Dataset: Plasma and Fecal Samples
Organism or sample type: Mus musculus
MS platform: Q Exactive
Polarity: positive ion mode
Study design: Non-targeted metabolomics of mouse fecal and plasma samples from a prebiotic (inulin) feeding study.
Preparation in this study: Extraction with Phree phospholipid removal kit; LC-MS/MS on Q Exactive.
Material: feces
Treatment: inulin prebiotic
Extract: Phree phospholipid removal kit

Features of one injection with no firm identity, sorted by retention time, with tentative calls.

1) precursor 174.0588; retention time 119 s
#1 104.053, 100 "C4H10NS+ (C3H2O2 lost)"
#2 100.076, 37 "C5H10NO+ (C2H2OS lost)"
#3 98.061, 18 "C5H8NO+ (C2H4OS lost)"
#4 146.061, 14
#5 130.123, 5
#6 128.107, 5
#7 156.138, 4
Annotation: Tentatively N-acetyl-dl-methionine, CSCCC(NC(C)=O)C(=O)O (C7H13NO3S, [M+H-H2O]+). Class: Carboxylic acids and derivatives.
Possible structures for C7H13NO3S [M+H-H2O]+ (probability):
- N-acetyl-dl-methionine, CSCCC(NC(C)=O)C(=O)O: 57%
- something else: 43%

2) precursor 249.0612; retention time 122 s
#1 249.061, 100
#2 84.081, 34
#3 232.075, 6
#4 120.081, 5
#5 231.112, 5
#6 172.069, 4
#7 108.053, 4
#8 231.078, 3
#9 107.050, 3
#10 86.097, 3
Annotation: Not annotated.

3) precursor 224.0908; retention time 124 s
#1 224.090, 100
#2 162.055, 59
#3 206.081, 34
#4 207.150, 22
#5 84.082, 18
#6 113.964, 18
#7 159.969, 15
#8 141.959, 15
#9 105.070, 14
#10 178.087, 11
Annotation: Mass differences fit H2O to 206.081, CH2O2 to 178.087. Small ions: 105.070 C8H9+, 84.082 C5H10N+.

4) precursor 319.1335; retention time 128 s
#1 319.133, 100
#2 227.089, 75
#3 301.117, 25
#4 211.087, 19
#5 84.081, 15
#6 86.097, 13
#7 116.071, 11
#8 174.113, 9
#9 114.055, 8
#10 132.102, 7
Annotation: Small ions: 132.102 C6H14NO2+, 116.071 C5H10NO2+, 114.055 C5H8NO2+, 86.097 C5H12N+, 84.081 C5H10N+.

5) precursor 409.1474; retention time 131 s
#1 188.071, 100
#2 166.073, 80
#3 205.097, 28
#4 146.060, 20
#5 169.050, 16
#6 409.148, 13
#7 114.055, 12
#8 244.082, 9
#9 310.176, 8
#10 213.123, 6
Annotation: Small ions: 114.055 C5H8NO2+.

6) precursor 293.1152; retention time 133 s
#1 293.112, 100
#2 86.097, 91 "C5H12N+"
#3 84.081, 44 "C5H10N+"
#4 202.090, 43 "C9H16NO2S+ (C2H5NO3 lost)"
#5 122.097, 34 "C8H12N+"
#6 155.118, 31 "C8H15N2O+"
#7 224.023, 26
#8 130.086, 25 "C6H12NO2+"
#9 162.022, 24 "C5H8NO3S+"
#10 248.094, 24
Annotation: Best ion formula, uncertain: C11H21N2O5S+.

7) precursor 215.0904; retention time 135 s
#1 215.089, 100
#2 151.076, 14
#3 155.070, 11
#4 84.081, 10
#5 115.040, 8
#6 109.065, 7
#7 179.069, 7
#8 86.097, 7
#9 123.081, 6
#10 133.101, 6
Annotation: Mass differences fit 2 H2O to 179.069, C2H4O2 to 155.070, CH2O2 + H2O to 151.076. Small ions: 123.081 C8H11O+, 115.040 C5H7O3+, 109.065 C7H9O+, 84.081 C5H10N+.

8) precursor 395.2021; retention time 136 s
#1 311.160, 100 "C15H23N2O5+ (CH8O4 lost)"
#2 359.181, 29 "C16H27N2O7+ (2 H2O lost)"
#3 84.081, 26 "C5H10N+"
#4 341.171, 23 "C16H25N2O6+ (3 H2O lost)"
#5 132.102, 22 "C6H14NO2+"
#6 182.081, 21 "C9H12NO3+"
#7 86.097, 20 "C5H12N+"
#8 299.161, 16 "C14H23N2O5+ (C2H8O4 lost)"
#9 130.086, 15 "C6H12NO2+"
#10 377.191, 14 "C16H29N2O8+ (H2O lost)"
Annotation: Best ion formula, uncertain: C16H31N2O9+. This scan alone may not settle the call.

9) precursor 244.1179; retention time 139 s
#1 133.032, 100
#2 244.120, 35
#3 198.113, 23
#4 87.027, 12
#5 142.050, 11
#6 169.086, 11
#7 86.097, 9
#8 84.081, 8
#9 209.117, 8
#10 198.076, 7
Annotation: Best ion formula, uncertain: C11H18NO5+.

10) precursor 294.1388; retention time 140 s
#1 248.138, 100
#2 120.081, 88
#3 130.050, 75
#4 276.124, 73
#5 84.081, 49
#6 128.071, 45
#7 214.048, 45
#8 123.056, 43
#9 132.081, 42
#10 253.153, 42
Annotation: Small ions: 132.081 C9H10N+, 130.050 C5H8NO3+, 128.071 C6H10NO2+, 123.056 C6H7N2O+, 120.081 C8H10N+, 84.081 C5H10N+.

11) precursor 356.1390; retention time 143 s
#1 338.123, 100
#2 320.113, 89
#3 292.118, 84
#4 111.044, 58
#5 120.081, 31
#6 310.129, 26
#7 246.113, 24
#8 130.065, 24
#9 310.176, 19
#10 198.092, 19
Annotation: Small ions: 130.065 C9H8N+, 120.081 C8H10N+, 111.044 C6H7O2+.

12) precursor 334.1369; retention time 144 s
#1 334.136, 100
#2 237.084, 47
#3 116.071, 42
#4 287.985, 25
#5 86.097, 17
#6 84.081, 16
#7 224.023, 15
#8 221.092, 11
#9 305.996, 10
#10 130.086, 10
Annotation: Small ions: 116.071 C5H10NO2+, 86.097 C5H12N+, 84.081 C5H10N+.

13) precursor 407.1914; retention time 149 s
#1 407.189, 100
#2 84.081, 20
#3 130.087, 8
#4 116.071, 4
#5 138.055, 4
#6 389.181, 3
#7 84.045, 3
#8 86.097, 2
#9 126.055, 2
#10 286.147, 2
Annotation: Mass differences fit H2O to 389.181. Small ions: 130.087 C6H12NO2+, 126.055 C6H8NO2+, 116.071 C5H10NO2+, 86.097 C5H12N+, 84.081 C5H10N+, 84.045 C4H6NO+. Candidate ion formulas, none certain: C19H27N4O6+, score 0.10.

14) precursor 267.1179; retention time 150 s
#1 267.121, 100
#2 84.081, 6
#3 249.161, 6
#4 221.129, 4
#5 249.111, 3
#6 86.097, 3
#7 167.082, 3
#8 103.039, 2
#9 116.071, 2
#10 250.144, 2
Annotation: Small ions: 167.082 C8H11N2O2+, 116.071 C5H10NO2+, 103.039 C4H7O3+, 86.097 C5H12N+, 84.081 C5H10N+.

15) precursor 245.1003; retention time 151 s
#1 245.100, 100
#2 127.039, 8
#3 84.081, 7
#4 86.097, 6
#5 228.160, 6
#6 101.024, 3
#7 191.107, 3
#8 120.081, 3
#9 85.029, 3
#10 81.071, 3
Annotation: Small ions: 127.039 C6H7O3+, 120.081 C8H10N+, 86.097 C5H12N+, 84.081 C5H10N+, 81.071 C6H9+.

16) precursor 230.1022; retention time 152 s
#1 212.092, 100 "C10H14NO4+ (H2O lost)"
#2 184.097, 61 "C9H14NO3+ (CH2O2 lost)"
#3 116.071, 16 "C5H10NO2+"
#4 87.045, 9 "C4H7O2+"
#5 230.102, 8 "precursor"
#6 115.039, 7 "C5H7O3+"
#7 212.164, 6
Annotation: Likely 1-(4-carboxybutanoyl)pyrrolidine-2-carboxylic acid, O=C(O)CCCC(=O)N1CCCC1C(=O)O (C10H15NO5, [M+H]+). Class: Carboxylic acids and derivatives.
Possible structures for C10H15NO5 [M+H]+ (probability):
- 1-(4-carboxybutanoyl)pyrrolidine-2-carboxylic acid, O=C(O)CCCC(=O)N1CCCC1C(=O)O: 72%
- 1-[(3R)-3-carboxybutanoyl]pyrrolidine-2-carboxylic acid, CC(CC(=O)N1CCCC1C(=O)O)C(=O)O: 3%
- something else: 25%

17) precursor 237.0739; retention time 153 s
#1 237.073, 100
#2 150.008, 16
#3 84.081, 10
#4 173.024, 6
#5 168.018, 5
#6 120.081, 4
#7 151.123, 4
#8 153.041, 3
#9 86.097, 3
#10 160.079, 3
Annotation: Small ions: 86.097 C5H12N+, 84.081 C5H10N+.

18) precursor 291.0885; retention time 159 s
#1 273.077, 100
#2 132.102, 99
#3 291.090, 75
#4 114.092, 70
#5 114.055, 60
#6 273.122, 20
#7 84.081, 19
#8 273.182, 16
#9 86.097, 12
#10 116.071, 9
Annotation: Small ions: 86.097 C5H12N+, 84.081 C5H10N+.

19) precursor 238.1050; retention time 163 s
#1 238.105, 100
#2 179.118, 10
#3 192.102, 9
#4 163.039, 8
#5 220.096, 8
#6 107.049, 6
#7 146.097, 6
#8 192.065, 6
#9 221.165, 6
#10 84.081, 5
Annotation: Mass differences fit H2O to 220.096. Small ions: 84.081 C5H10N+.

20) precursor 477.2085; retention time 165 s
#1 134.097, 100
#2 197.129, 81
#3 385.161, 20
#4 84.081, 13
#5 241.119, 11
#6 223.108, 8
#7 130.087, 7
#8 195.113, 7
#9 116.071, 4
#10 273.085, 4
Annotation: Candidate ion formulas, none certain: C20H33N2O11+, score 0.61. If C20H33N2O11+: fragment formulas: 385.161 C17H25N2O8+, 241.119 C11H17N2O4+, 223.108 C11H15N2O3+, 197.129 C10H17N2O2+, 195.113 C10H15N2O2+, 134.097 C9H12N+, 130.087 C6H12NO2+, 116.071 C5H10NO2+, 84.081 C5H10N+.

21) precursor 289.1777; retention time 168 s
#1 130.087, 100 "C6H12NO2+"
#2 84.081, 23 "C5H10N+"
#3 86.097, 16 "C5H12N+"
#4 142.159, 14 "C9H20N+"
#5 116.071, 14 "C5H10NO2+"
#6 289.179, 10 "precursor"
#7 128.107, 6 "C7H14NO+"
#8 132.102, 4 "C6H14NO2+"
#9 243.056, 4
#10 201.100, 4
Annotation: Ion C13H25N2O5+, likely [M+H]+ of C13H24N2O5; structure open.

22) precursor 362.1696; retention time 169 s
#1 362.169, 100 "precursor"
#2 84.081, 59 "C5H10N+"
#3 318.143, 15 "C14H21N3NaO4+ (C2H4O lost)"
#4 302.215, 15
#5 316.166, 15
#6 130.087, 14 "C6H12NO2+"
#7 249.085, 14 "C10H14N2NaO4+"
#8 86.097, 13 "C5H12N+"
#9 136.062, 10
#10 116.071, 9 "C5H10NO2+"
Annotation: Best ion formula, uncertain: C16H25N3NaO5+. This ion alone may not settle the call.

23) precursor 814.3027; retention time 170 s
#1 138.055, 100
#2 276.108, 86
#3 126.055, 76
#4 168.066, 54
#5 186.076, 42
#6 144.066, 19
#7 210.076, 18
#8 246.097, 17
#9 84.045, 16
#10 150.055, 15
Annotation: Small ions: 144.066 C6H10NO3+, 138.055 C7H8NO2+, 126.055 C6H8NO2+, 84.045 C4H6NO+.

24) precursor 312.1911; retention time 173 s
#1 215.139, 100 "C10H19N2O3+ (C5H7NO lost)"
#2 312.191, 70 "precursor"
#3 266.186, 12 "C14H24N3O2+ (CH2O2 lost)"
#4 214.180, 11 "C12H24NO2+ (C3H2N2O2 lost)"
#5 84.081, 7 "C5H10N+"
#6 116.071, 7 "C5H10NO2+"
#7 126.055, 6 "C6H8NO2+"
#8 195.113, 6 "C10H15N2O2+"
#9 110.072, 6 "C5H8N3+"
#10 98.061, 5 "C5H8NO+"
Annotation: [M+H]+ of C15H25N3O4; a weak lead is Pro-Pro-Val, CC(C)C(NC(=O)C1CCCN1C(=O)C1CCCN1)C(=O)O or something close to it. Class: Polypeptides.
Possible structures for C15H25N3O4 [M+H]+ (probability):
- Pro-Pro-Val, CC(C)C(NC(=O)C1CCCN1C(=O)C1CCCN1)C(=O)O: 69%
- something else: 31%

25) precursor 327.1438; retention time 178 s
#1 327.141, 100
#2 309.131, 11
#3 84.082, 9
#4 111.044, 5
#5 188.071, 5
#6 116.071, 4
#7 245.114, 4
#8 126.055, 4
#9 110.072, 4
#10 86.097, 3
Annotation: Small ions: 126.055 C6H8NO2+, 116.071 C5H10NO2+, 111.044 C6H7O2+, 86.097 C5H12N+, 84.082 C5H10N+.

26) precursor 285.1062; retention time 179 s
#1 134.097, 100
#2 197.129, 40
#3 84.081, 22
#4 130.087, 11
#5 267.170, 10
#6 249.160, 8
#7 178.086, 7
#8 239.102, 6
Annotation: Small ions: 134.097 C9H12N+, 130.087 C6H12NO2+, 84.081 C5H10N+.

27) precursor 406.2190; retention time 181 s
#1 259.166, 100 "C12H23N2O4+"
#2 100.076, 77 "C5H10NO+"
#3 247.129, 36 "C10H19N2O5+"
#4 84.081, 31 "C5H10N+"
#5 132.102, 26 "C6H14NO2+"
#6 116.071, 22 "C5H10NO2+"
#7 86.097, 22 "C5H12N+"
#8 167.107, 14 "C10H15O2+"
#9 215.140, 14 "C10H19N2O3+"
#10 111.045, 14 "C6H7O2+"
Annotation: Ion C17H32N3O8+, likely [M+H]+ of C17H31N3O8; structure open.

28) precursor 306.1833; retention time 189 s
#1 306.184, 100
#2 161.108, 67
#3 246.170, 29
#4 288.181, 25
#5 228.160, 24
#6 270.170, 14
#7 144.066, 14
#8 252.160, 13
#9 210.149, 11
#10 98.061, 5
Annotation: Small ions: 161.108 C10H13N2+, 144.066 C6H10NO3+, 98.061 C5H8NO+.

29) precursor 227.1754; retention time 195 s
#1 227.175, 100 "precursor"
#2 86.097, 31 "C5H12N+"
#3 84.081, 9 "C5H10N+"
#4 191.107, 8
#5 163.112, 5 "C11H15O+ (CH8N2O lost)"
#6 183.149, 4 "C10H19N2O+ (C2H4O lost)"
#7 209.115, 4
#8 114.055, 4 "C5H8NO2+"
#9 181.135, 4
#10 145.101, 4 "C11H13+ (CH10N2O2 lost)"
Annotation: Best ion formula, uncertain: C12H23N2O2+.

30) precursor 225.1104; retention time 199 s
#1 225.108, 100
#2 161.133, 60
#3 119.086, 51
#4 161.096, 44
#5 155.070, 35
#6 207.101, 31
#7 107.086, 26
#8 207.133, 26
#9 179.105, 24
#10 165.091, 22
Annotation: Mass differences fit H2O to 207.101, CH2O2 to 179.105.
